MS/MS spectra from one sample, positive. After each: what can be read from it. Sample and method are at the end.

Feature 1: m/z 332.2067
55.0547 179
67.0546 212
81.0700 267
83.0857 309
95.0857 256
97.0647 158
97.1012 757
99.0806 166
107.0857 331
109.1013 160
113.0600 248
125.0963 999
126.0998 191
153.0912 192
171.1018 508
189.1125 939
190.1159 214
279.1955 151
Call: Ranked ion formulas (unconfirmed): C16H30NO6+, score 0.51. Assuming C16H30NO6+: peaks explained: 189.1125 C9H17O4+, 171.1018 C9H15O3+, 153.0912 C9H13O2+, 125.0963 C8H13O+, 113.0600 C6H9O2+, 109.1013 C8H13+, 107.0857 C8H11+, 99.0806 C6H11O+, 97.1012 C7H13+, 97.0647 C6H9O+, 95.0857 C7H11+, 83.0857 C6H11+, 81.0700 C6H9+, 67.0546 C5H7+, 55.0547 C4H7+. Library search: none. RT = 4.4 min

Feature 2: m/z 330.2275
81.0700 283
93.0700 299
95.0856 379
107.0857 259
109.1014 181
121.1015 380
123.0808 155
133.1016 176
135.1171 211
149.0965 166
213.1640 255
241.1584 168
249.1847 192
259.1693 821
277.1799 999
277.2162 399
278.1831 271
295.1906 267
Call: Likely formula C17H28O5 ([M+NH4]+, ion C17H32NO5+). (p = 0.89). RT = 4.2 min.
Peaks:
  295.1906 = C17H27O4+ loss of H2O + NH3
  277.1799 = C17H25O3+ loss of 2 H2O + NH3
  259.1693 = C17H23O2+ loss of H9NO3
  249.1847 = C16H25O2+ loss of CH7NO3
  241.1584 = C17H21O+ loss of H11NO4
  213.1640 = C16H21+
  149.0965 = C10H13O+
  135.1171 = C10H15+
  133.1016 = C10H13+
  123.0808 = C8H11O+
  121.1015 = C9H13+
  109.1014 = C8H13+
  107.0857 = C8H11+
  95.0856 = C7H11+
  93.0700 = C7H9+
  81.0700 = C6H9+

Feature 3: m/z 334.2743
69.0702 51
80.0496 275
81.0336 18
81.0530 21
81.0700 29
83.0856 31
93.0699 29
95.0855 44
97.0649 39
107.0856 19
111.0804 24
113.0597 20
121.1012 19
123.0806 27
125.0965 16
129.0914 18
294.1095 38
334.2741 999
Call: Likely formula C21H36NO2 ([M]+, ion C21H36NO2+). (p = 0.81). RT = 4.2 min.
Peaks:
  334.2741 = C21H36NO2+ (precursor)
  129.0914 = C7H13O2+
  125.0965 = C8H13O+
  123.0806 = C8H11O+
  121.1012 = C9H13+
  113.0597 = C6H9O2+
  111.0804 = C7H11O+
  107.0856 = C8H11+
  97.0649 = C6H9O+
  95.0855 = C7H11+
  93.0699 = C7H9+
  83.0856 = C6H11+
  81.0700 = C6H9+
  81.0336 = C5H5O+
  80.0496 = C5H6N+
  69.0702 = C5H9+
Ranked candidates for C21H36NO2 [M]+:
  16-pyridin-1-ium-1-ylhexadecanoic acid, O=C(O)CCCCCCCCCCCCCCC[n+]1ccccc1, p=31%
  not listed, p=69%

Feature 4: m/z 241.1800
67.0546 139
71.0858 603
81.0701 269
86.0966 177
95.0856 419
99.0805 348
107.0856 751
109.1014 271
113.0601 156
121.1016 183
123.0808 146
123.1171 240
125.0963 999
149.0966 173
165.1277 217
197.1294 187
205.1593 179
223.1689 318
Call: Mass differences fit H2O to 223.1689, 2 H2O to 205.1593. Small ions: 165.1277 C11H17O+, 125.0963 C8H13O+, 123.1171 C9H15+, 123.0808 C8H11O+, 121.1016 C9H13+, 113.0601 C6H9O2+, 109.1014 C8H13+, 107.0856 C8H11+, 99.0805 C6H11O+, 95.0856 C7H11+, 81.0701 C6H9+, 71.0858 C5H11+, 67.0546 C5H7+. Formula: undetermined. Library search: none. RT = 4.3 min

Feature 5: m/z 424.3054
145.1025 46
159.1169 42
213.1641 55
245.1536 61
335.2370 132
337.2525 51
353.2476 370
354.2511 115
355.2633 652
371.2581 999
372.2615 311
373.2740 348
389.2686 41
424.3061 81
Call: [M+NH4]+ of C24H38O5; probably 3-Dehydrocholic acid, CC(CCC(=O)O)C1CCC2C3C(O)CC4CC(=O)CCC4(C)C3CC(O)C12C or a near isomer. Likely class: Steroids and steroid derivatives. (p = 0.84). RT = 4.3 min.
Peaks:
  424.3061 = C24H42NO5+ (precursor)
  389.2686 = C24H37O4+ loss of H2O + NH3
  371.2581 = C24H35O3+ loss of 2 H2O + NH3
  353.2476 = C24H33O2+ loss of H9NO3
  335.2370 = C24H31O+ loss of H11NO4
  213.1641 = C16H21+
  159.1169 = C12H15+
Ranked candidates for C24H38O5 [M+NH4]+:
  3-Dehydrocholic acid, CC(CCC(=O)O)C1CCC2C3C(O)CC4CC(=O)CCC4(C)C3CC(O)C12C, p=37%
  not listed, p=63%

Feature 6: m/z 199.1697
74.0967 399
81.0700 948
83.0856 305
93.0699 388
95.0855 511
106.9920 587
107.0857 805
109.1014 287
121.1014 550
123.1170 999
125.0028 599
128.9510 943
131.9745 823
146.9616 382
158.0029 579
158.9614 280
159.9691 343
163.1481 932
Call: Likely formula C12H22O2 ([M+H]+, ion C12H23O2+). (p = 0.81). RT = 4.3 min.
Peaks:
  163.1481 = C12H19+ loss of 2 H2O
  123.1170 = C9H15+ loss of C3H8O2
  121.1014 = C9H13+ loss of C3H10O2
  109.1014 = C8H13+ loss of C4H10O2
  107.0857 = C8H11+ loss of C4H12O2
  95.0855 = C7H11+
  93.0699 = C7H9+
  83.0856 = C6H11+
  81.0700 = C6H9+

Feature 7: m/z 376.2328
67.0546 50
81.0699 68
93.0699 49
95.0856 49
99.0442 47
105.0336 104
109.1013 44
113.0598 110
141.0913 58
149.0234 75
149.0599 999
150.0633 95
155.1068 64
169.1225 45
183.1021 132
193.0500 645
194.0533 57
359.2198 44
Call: Small ions: 155.1068 C9H15O2+, 141.0913 C8H13O2+, 113.0598 C6H9O2+, 81.0699 C6H9+. Formula: undetermined. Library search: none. RT = 4.3 min

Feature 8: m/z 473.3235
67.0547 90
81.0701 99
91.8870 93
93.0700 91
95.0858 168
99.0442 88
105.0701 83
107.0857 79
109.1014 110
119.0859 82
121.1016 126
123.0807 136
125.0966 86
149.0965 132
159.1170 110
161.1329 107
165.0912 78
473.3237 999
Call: Likely formula C27H46O5 ([M+Na]+, ion C27H46NaO5+). A better scan would help confirm this. (p = 0.80). RT = 4.4 min.
Peaks:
  473.3237 = C27H46NaO5+ (precursor)
  165.0912 = C10H13O2+
  161.1329 = C12H17+
  159.1170 = C12H15+
  149.0965 = C10H13O+
  125.0966 = C8H13O+
  123.0807 = C8H11O+
  121.1016 = C9H13+
  119.0859 = C9H11+
  109.1014 = C8H13+
  107.0857 = C8H11+
  105.0701 = C8H9+
  99.0442 = C5H7O2+
  95.0858 = C7H11+
  93.0700 = C7H9+
  81.0701 = C6H9+
  67.0547 = C5H7+

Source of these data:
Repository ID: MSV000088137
